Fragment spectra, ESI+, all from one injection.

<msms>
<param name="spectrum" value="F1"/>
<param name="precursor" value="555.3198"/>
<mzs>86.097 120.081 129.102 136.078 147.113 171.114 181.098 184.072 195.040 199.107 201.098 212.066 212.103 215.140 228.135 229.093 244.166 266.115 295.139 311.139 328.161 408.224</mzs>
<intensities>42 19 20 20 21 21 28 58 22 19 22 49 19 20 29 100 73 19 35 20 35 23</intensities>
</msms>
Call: Low-mass fragments fit 86.097 C5H12N+. No confident formula. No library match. Eluted at 196 s.

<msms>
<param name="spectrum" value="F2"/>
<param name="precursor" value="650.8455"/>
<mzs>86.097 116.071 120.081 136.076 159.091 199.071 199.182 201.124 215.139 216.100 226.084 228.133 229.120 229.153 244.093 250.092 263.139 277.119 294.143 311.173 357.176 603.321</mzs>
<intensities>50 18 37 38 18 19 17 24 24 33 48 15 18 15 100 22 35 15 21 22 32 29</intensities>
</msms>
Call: Low-mass fragments fit 116.071 C5H10NO2+, 86.097 C5H12N+. No confident formula. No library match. Eluted at 216 s.

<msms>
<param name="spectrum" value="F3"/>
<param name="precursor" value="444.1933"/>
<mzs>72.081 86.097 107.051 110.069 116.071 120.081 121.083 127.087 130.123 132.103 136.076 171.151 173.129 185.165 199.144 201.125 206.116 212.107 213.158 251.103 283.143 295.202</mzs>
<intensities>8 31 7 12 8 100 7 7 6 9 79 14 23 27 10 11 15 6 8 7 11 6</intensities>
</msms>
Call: Low-mass fragments fit 116.071 C5H10NO2+, 86.097 C5H12N+, 72.081 C4H10N+. Formula candidates: C23H30N3O4S+ (score 0.20, explains 91%). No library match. Eluted at 227 s.

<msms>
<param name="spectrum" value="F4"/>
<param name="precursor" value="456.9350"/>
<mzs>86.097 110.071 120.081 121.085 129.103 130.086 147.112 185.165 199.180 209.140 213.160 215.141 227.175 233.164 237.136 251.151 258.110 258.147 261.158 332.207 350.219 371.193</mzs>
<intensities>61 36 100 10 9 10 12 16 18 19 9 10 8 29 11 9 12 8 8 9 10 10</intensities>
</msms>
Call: Low-mass fragments fit 86.097 C5H12N+. No confident formula. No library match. Eluted at 236 s.

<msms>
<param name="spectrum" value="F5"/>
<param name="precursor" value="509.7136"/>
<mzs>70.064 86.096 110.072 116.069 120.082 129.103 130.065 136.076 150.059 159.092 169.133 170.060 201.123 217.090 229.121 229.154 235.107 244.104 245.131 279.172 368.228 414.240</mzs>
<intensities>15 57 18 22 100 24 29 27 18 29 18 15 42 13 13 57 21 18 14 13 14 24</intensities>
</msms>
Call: Low-mass fragments fit 116.069 C5H10NO2+, 86.096 C5H12N+, 70.064 C4H8N+. No confident formula. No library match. Eluted at 240 s.

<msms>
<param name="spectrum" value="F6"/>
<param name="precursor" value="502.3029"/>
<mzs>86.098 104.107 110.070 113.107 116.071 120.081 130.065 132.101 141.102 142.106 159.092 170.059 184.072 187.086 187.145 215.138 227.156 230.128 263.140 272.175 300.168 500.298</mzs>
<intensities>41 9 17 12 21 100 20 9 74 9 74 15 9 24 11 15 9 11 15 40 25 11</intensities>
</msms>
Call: Low-mass fragments fit 116.071 C5H10NO2+, 113.107 C6H13N2+, 86.098 C5H12N+. No confident formula. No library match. Eluted at 243 s.

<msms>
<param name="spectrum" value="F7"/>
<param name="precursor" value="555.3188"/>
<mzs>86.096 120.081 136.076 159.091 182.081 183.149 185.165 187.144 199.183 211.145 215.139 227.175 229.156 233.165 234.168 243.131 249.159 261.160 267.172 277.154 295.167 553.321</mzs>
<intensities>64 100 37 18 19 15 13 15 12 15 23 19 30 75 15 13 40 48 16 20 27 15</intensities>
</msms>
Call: Low-mass fragments fit 86.096 C5H12N+. No confident formula. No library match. Eluted at 245 s.

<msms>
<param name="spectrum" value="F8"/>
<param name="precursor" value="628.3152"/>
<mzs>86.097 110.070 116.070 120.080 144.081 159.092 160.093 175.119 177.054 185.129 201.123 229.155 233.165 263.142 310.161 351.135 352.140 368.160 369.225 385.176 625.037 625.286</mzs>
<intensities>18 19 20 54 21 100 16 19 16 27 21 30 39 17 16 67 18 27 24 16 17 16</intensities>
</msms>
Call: Low-mass fragments fit 116.070 C5H10NO2+, 86.097 C5H12N+. No confident formula. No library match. Eluted at 251 s.

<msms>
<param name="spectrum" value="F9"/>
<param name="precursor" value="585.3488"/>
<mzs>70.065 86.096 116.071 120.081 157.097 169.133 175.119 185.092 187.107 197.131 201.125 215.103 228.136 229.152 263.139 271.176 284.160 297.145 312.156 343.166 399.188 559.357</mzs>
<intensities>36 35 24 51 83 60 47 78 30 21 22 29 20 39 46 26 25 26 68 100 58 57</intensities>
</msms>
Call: Low-mass fragments fit 116.071 C5H10NO2+, 86.096 C5H12N+, 70.065 C4H8N+. No confident formula. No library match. Eluted at 254 s.

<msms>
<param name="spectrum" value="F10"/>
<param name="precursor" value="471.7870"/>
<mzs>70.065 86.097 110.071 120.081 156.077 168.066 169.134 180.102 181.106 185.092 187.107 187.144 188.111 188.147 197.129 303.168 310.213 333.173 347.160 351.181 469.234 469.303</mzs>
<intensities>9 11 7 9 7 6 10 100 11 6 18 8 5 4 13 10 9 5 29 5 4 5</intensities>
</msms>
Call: Low-mass fragments fit 86.097 C5H12N+, 70.065 C4H8N+. No confident formula. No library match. Eluted at 254 s.

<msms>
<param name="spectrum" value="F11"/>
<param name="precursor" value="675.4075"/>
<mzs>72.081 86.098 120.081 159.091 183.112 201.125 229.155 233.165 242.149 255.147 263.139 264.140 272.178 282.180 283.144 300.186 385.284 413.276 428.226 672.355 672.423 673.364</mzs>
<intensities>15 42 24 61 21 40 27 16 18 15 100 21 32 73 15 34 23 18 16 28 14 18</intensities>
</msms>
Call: C34H55N6O8+; most likely C34H54N6O8 as [M+H]+. No structure assigned. A better scan would help confirm this. Eluted at 258 s.

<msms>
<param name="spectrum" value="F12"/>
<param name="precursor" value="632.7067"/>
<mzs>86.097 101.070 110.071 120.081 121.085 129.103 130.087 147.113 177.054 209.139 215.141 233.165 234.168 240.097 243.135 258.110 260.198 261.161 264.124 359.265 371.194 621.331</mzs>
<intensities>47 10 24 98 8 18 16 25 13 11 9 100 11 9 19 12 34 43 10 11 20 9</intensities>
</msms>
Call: Low-mass fragments fit 101.070 C4H9N2O+, 86.097 C5H12N+. No confident formula. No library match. Eluted at 272 s.

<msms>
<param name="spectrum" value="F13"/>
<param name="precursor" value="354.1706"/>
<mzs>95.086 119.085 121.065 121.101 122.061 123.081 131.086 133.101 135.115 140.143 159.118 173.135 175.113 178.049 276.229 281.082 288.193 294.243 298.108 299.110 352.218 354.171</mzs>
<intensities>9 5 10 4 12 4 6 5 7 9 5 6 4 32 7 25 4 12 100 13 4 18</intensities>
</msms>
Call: Precursor loses C4H8 to 298.108. Low-mass fragments fit 140.143 C9H18N+, 95.086 C7H11+. Formula candidates: C21H24NO4+ (score 0.45, explains 78%); C18H28NO4S+ (score 0.24, explains 82%). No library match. Eluted at 275 s.

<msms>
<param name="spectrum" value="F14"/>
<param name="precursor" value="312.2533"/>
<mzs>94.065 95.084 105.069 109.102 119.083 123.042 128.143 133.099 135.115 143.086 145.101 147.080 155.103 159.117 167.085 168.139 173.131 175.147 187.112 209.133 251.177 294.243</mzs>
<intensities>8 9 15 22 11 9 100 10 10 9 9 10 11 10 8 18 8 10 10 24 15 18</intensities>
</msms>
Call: Precursor loses H2O to 294.243. Low-mass fragments fit 128.143 C8H18N+, 109.102 C8H13+. Formula candidates: C18H34NO3+ (score 0.87, explains 76%). Top candidate: [M+H]+ of C18H33NO3. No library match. Eluted at 292 s.

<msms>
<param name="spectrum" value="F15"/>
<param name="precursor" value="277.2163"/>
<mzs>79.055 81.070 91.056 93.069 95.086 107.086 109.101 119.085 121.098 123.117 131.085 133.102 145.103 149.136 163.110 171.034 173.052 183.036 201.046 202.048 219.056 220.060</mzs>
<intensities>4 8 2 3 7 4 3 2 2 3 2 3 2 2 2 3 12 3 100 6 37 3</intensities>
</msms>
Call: Tentative composition C18H29O2+. A better scan would help confirm this. Some main peaks are unassigned, so the spectrum may be mixed. Eluted at 312 s.

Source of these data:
Organism: Mus musculus
Instrument: maXis
Preparation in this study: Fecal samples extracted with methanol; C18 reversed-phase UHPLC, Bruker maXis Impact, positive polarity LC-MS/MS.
Run details: material: feces; method: C18 RP-UHPLC, positive mode, maXis Impact; extract: methanol
Project: SEED Mouse Fecal
